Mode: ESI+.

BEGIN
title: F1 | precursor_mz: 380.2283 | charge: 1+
174.113 (I=999) [C8H16NO3+]
99.044 (I=865) [C5H7O2+]
101.060 (I=721) [C5H9O2+]
75.044 (I=664) [C3H7O2+]
189.113 (I=548) [C9H17O4+]
97.065 (I=401) [C6H9O+]
125.060 (I=338) [C7H9O2+]
157.086 (I=314) [C8H13O3+]
380.231 (I=249) [C17H34NO8+ precursor]
145.086 (I=232) [C7H13O3+]
END
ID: Likely formula C17H33NO8 ([M+H]+, ion C17H34NO8+). This scan alone may not settle the call. Estimated probability 0.76. Eluted at 3.0 min.

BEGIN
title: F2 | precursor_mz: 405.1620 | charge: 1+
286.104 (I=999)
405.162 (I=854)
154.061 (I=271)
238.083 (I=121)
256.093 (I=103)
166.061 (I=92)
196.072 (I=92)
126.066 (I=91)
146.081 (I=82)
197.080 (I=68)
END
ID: By mass alone: 154.061 C6H8N3O2+, 146.081 C6H12NO3+, 126.066 C5H8N3O+. Candidate ion formulas, none certain: C15H25N4O9+ (score 0.41, explains 97%). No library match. Eluted at 3.0 min.

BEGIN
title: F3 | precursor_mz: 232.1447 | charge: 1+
232.144 (I=999) [C13H18N3O+ precursor]
187.123 (I=232) [C12H15N2+]
160.100 (I=45) [C10H12N2+•]
214.123 (I=25)
204.138 (I=18)
186.128 (I=12)
161.108 (I=11) [C10H13N2+]
215.082 (I=9)
95.049 (I=9)
157.042 (I=9)
END
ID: Ion formula probably C13H18N3O+. Estimated probability 0.81. Eluted at 3.2 min.

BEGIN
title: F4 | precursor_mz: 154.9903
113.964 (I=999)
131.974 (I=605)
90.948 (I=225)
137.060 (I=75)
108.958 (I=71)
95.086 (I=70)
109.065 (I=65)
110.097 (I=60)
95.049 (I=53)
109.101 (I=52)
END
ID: Likely iron adduct ion: FeC4H7N2O+. Estimated probability 0.92. Eluted at 3.2 min.

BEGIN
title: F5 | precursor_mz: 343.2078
283.175 (I=999) [C12H27O7+]
89.060 (I=765) [C4H9O2+]
133.086 (I=539) [C6H13O3+]
88.039 (I=343) [C3H6NO2+]
177.112 (I=233) [C8H17O4+]
137.096 (I=95) [C9H13O+]
195.123 (I=46) [C8H19O5+]
95.049 (I=44) [C6H7O+]
325.156 (I=41)
123.080 (I=40) [C8H11O+]
END
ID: [M+NH4]+ of C13H27NO8; best candidate, uncertain: NC(=O)OCCOCCOCCOCCOCCOCCO. Class: Carboxylic acids and derivatives. Estimated probability 0.61. Eluted at 3.3 min.
Ranked candidates for C13H27NO8 [M+NH4]+: NC(=O)OCCOCCOCCOCCOCCOCCO (0.61) | something else (0.39)

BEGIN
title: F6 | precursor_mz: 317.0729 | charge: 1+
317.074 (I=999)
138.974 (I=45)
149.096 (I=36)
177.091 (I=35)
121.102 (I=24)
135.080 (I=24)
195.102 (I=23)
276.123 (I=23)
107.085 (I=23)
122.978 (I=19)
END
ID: By mass alone: 135.080 C9H11O+, 107.085 C8H11+. Formula: undetermined. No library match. Eluted at 3.3 min.

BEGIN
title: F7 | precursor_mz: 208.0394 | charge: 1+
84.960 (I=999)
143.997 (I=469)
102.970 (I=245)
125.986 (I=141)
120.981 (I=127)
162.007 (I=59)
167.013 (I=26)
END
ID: Likely calcium adduct ion: CaC7H10N3O2+. Estimated probability 0.80. Eluted at 3.3 min.

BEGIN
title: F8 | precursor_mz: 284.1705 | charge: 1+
117.055 (I=999) [C5H9O3+]
267.146 (I=235)
89.060 (I=192) [C4H9O2+]
133.086 (I=171) [C6H13O3+]
239.139 (I=166)
161.081 (I=56)
243.122 (I=55)
266.137 (I=49)
221.130 (I=40)
222.113 (I=31)
END
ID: [M+NH4]+ of C11H22O7; best candidate, uncertain: COC(=O)COCCOCCOCCOCCO. Estimated probability 0.67. Eluted at 3.4 min.
Ranked candidates for C11H22O7 [M+NH4]+: COC(=O)COCCOCCOCCOCCO (0.67) | something else (0.33)

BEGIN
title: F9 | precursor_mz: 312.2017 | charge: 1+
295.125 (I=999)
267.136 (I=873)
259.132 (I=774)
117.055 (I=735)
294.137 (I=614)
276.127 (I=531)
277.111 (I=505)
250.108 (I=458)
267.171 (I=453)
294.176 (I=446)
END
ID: Composition C13H30NO7+; not identified further. This scan alone may not settle the call. Eluted at 3.4 min.

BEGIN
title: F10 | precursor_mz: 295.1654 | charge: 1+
295.166 (I=999) [C15H23N2O4+ precursor]
277.153 (I=263)
278.140 (I=226)
277.118 (I=125)
254.140 (I=112)
259.131 (I=104)
250.144 (I=98) [C14H20NO3+]
217.122 (I=80) [C14H17O2+]
260.129 (I=78) [C15H18NO3+]
231.138 (I=77)
END
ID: Ion formula probably C15H23N2O4+. Estimated probability 0.61. Eluted at 3.4 min.

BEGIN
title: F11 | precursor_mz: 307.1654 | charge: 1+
307.166 (I=999) [C16H23N2O4+ precursor]
289.153 (I=193)
266.137 (I=171)
289.117 (I=98)
290.142 (I=78)
201.128 (I=60) [C14H17O+]
124.076 (I=51) [C7H10NO+]
244.134 (I=48) [C15H18NO2+]
262.146 (I=46)
248.129 (I=43) [C14H18NO3+]
END
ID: Ion formula probably C16H23N2O4+. Estimated probability 0.77. Eluted at 3.4 min.

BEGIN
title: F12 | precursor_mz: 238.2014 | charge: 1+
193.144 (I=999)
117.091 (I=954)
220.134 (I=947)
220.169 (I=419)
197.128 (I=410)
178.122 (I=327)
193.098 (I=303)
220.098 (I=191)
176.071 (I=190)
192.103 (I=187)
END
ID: Ion formula probably C11H28NO4+. This scan alone may not settle the call. Eluted at 3.5 min.

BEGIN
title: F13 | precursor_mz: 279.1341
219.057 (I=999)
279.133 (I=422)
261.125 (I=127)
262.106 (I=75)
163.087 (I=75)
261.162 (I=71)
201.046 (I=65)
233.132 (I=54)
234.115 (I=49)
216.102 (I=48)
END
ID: Composition C14H19N2O4+; not identified further. This scan alone may not settle the call. Eluted at 3.5 min.

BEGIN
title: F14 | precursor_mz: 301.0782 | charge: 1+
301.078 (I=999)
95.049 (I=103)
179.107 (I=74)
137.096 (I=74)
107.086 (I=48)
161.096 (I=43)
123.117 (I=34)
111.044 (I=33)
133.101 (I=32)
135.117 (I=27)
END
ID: By mass alone: 137.096 C9H13O+, 111.044 C6H7O2+, 107.086 C8H11+, 95.049 C6H7O+. Formula: undetermined. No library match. Eluted at 3.5 min.

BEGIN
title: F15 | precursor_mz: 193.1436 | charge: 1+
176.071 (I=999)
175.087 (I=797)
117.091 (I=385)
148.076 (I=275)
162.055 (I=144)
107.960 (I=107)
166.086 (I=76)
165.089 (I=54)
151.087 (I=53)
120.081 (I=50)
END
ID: Composition C9H21O4+; not identified further. This scan alone may not settle the call. Much of the strong signal is not assigned to this ion. Eluted at 3.5 min.

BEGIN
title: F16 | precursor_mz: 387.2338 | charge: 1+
89.060 (I=999) [C4H9O2+]
327.202 (I=994) [C14H31O8+]
133.086 (I=802) [C6H13O3+]
88.039 (I=301) [C3H6NO2+]
177.112 (I=214) [C8H17O4+]
283.176 (I=62) [C12H27O7+]
239.149 (I=50) [C10H23O6+]
346.133 (I=47)
346.175 (I=44)
87.044 (I=37)
END
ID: Likely formula C15H31NO9 ([M+NH4]+, ion C15H35N2O9+). Estimated probability 0.81. Eluted at 3.5 min.
Ranked candidates for C15H31NO9 [M+NH4]+: NC(=O)OCCOCCOCCOCCOCCOCCOCCO (in silico) (0.20) | something else (0.80)

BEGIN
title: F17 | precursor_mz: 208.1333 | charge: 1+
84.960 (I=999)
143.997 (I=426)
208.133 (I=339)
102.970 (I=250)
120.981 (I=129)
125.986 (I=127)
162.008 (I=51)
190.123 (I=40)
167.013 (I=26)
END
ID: Ion formula probably C12H18NO2+. May be an in-source fragment. Much of the strong signal is not assigned to this ion. Eluted at 3.5 min.

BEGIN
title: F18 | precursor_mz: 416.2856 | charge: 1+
89.060 (I=999) [C4H9O2+]
133.086 (I=844) [C6H13O3+]
371.228 (I=519) [C16H35O9+]
177.112 (I=337) [C8H17O4+]
416.286 (I=91) [C18H42NO9+ precursor]
327.200 (I=54)
283.174 (I=53)
87.044 (I=42) [C4H7O2+]
221.139 (I=42) [C10H21O5+]
375.140 (I=29)
END
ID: Likely formula C18H38O9 ([M+NH4]+, ion C18H42NO9+). Estimated probability 0.84. Eluted at 3.6 min.
Ranked candidates for C18H38O9 [M+NH4]+: 3,6,9,12,15,18,21,24-octaoxahexacosan-1-ol, CCOCCOCCOCCOCCOCCOCCOCCOCCO (0.41) | something else (0.59)

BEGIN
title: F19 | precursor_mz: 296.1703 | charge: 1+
103.039 (I=999) [C4H7O3+]
89.060 (I=488) [C4H9O2+]
87.044 (I=377) [C4H7O2+]
279.143 (I=294) [C12H23O7+]
131.070 (I=290) [C6H11O3+]
133.086 (I=205) [C6H13O3+]
251.140 (I=202)
278.140 (I=162)
175.097 (I=150) [C8H15O4+]
177.112 (I=128) [C8H17O4+]
END
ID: [M+NH4]+ of C12H22O7; best candidate, uncertain: 1,4,7,10,13,16-hexaoxacyclooctadecan-2-one, O=C1COCCOCCOCCOCCOCCO1. Estimated probability 0.63. Eluted at 3.6 min.
Ranked candidates for C12H22O7 [M+NH4]+: 1,4,7,10,13,16-hexaoxacyclooctadecan-2-one, O=C1COCCOCCOCCOCCOCCO1 (0.63) | something else (0.37)

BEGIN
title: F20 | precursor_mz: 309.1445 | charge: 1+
309.144 (I=999) [C15H21N2O5+ precursor]
291.133 (I=307)
292.116 (I=166)
264.122 (I=148)
124.076 (I=144) [C7H10NO+]
291.166 (I=127)
166.087 (I=120) [C9H12NO2+]
138.091 (I=98) [C8H12NO+]
273.151 (I=76)
268.158 (I=74)
END
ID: Composition C15H21N2O5+; not identified further. Estimated probability 0.98. Eluted at 3.6 min.

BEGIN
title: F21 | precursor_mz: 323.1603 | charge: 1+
323.159 (I=999) [C16H23N2O5+ precursor]
305.146 (I=353)
306.134 (I=242) [C16H20NO5+]
282.131 (I=208)
278.140 (I=146)
291.135 (I=136) [C15H19N2O4+]
287.131 (I=127)
288.124 (I=106) [C16H18NO4+]
124.076 (I=101) [C7H10NO+]
260.126 (I=99)
END
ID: Ion formula probably C16H23N2O5+. Estimated probability 0.75. Eluted at 3.6 min.

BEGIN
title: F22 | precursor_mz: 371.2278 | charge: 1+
89.060 (I=999) [C4H9O2+ (piece *CCOCCO)]
133.086 (I=591) [C6H13O3+ (piece *CCOCCOCCO)]
177.112 (I=143) [C8H17O4+ (piece *CCOCCOCCOCCO)]
354.161 (I=71)
330.138 (I=68)
336.152 (I=53)
87.044 (I=40)
335.151 (I=32)
318.141 (I=30)
326.163 (I=28)
END
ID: Likely Octaethylene glycol, OCCOCCOCCOCCOCCOCCOCCOCCO (C16H34O9, [M+H]+). Estimated probability 0.89. Eluted at 3.7 min.
Ranked candidates for C16H34O9 [M+H]+: Octaethylene glycol, OCCOCCOCCOCCOCCOCCOCCOCCO (0.89) | something else (0.11)

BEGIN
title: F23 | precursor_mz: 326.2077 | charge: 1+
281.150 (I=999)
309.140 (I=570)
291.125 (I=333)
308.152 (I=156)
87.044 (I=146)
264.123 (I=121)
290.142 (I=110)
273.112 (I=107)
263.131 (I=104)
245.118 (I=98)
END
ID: Losses from the precursor: C2H7N to 281.150. By mass alone: 87.044 C4H7O2+. Formula: undetermined. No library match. Eluted at 3.7 min.

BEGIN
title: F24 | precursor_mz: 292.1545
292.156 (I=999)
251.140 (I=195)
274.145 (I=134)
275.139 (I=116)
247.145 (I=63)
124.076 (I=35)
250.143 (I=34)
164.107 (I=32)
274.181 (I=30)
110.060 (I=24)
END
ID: Ion formula probably C16H22NO4+. Eluted at 3.7 min.

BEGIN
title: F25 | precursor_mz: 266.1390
266.140 (I=999) [C14H20NO4+ precursor]
248.127 (I=323)
208.134 (I=181) [C12H18NO2+]
221.130 (I=117)
206.117 (I=109) [C12H16NO2+]
124.076 (I=109) [C7H10NO+]
249.132 (I=108)
220.133 (I=105) [C13H18NO2+]
221.081 (I=104) [C12H13O4+]
248.168 (I=98)
END
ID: Composition C14H20NO4+; not identified further. Estimated probability 1.00. Eluted at 3.7 min.

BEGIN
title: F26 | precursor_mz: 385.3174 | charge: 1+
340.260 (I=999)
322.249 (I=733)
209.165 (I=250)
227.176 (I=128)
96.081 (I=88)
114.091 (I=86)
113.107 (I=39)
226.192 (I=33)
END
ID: Losses from the precursor: C2H7N to 340.260. Candidate ion formulas, none certain: C20H41N4O3+ (score 0.80, explains 100%). Top candidate: [M+H]+ of C20H40N4O3. Assuming C20H41N4O3+: main product ions: 340.260 C18H34N3O3+, 322.249 C18H32N3O2+, 227.176 C12H23N2O2+, 209.165 C12H21N2O+, 114.091 C6H12NO+, 96.081 C6H10N+. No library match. Eluted at 3.8 min.

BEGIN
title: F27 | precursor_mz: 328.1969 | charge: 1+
117.055 (I=999) [C5H9O3+]
89.060 (I=261) [C4H9O2+]
133.086 (I=149) [C6H13O3+]
311.176 (I=111)
293.139 (I=75)
161.081 (I=75) [C7H13O4+]
328.193 (I=72) [C13H30NO8+ precursor]
275.128 (I=52)
177.113 (I=50) [C8H17O4+]
229.123 (I=37)
END
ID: [M+NH4]+ of C13H26O8; a weak lead is COC(=O)COCCOCCOCCOCCOCCO or something close to it. Estimated probability 0.52. Eluted at 3.8 min.
Ranked candidates for C13H26O8 [M+NH4]+: COC(=O)COCCOCCOCCOCCOCCO (0.24) | something else (0.76)

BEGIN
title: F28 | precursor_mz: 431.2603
89.060 (I=999) [C4H9O2+]
133.086 (I=731) [C6H13O3+]
371.228 (I=634) [C16H35O9+]
177.112 (I=255) [C8H17O4+]
88.039 (I=202) [C3H6NO2+]
87.044 (I=44) [C4H7O2+]
327.202 (I=43) [C14H31O8+]
328.206 (I=43)
283.176 (I=42) [C12H27O7+]
221.139 (I=34)
END
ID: Likely formula C17H35NO10 ([M+NH4]+, ion C17H39N2O10+). Estimated probability 0.80. Eluted at 3.8 min.
Ranked candidates for C17H35NO10 [M+NH4]+: NC(=O)OCCOCCOCCOCCOCCOCCOCCOCCO (in silico) (0.22) | something else (0.78)

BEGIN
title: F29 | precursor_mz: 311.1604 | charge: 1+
311.160 (I=999) [C15H23N2O5+ precursor]
294.133 (I=272)
293.149 (I=199) [C15H21N2O4+]
266.137 (I=162)
248.127 (I=79)
275.130 (I=77)
206.117 (I=74) [C12H16NO2+]
247.131 (I=69)
187.112 (I=69) [C13H15O+]
205.122 (I=69) [C13H17O2+]
END
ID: Ion formula probably C15H23N2O5+. Estimated probability 0.83. Eluted at 3.8 min.

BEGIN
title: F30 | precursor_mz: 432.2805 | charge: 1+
89.060 (I=999) [C4H9O2+ (piece *CCOCCO)]
133.086 (I=689) [C6H13O3+ (piece *CCOCCOCCO)]
177.112 (I=196) [C8H17O4+ (piece *CCOCCOCCOCCO)]
415.254 (I=167) [C18H39O10+]
87.044 (I=55) [C4H7O2+]
221.139 (I=28)
131.070 (I=24)
327.202 (I=23)
107.070 (I=23)
371.227 (I=21)
END
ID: Likely Nonaethylene glycol, OCCOCCOCCOCCOCCOCCOCCOCCOCCO (C18H38O10, [M+NH4]+). Estimated probability 0.88. Eluted at 3.8 min.
Ranked candidates for C18H38O10 [M+NH4]+: Nonaethylene glycol, OCCOCCOCCOCCOCCOCCOCCOCCOCCO (0.88) | something else (0.12)

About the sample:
Source given for the study: environmental samples
Mass spectrometer: Q Exactive
Study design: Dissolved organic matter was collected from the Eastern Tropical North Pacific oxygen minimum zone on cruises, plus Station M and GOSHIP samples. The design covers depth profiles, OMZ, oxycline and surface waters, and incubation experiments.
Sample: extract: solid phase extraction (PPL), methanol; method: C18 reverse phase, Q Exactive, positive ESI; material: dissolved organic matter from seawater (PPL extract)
Title: Lab ETNP 2017 and 2018
